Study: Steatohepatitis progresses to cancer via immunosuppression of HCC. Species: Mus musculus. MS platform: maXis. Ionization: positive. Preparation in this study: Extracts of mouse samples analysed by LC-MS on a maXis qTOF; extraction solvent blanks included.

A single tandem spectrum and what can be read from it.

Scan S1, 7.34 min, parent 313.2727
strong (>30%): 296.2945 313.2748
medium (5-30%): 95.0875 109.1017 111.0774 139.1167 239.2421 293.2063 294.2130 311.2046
Tentative composition C19H37O3+. May be an in-source fragment. Much of the strong signal is not assigned to this ion.
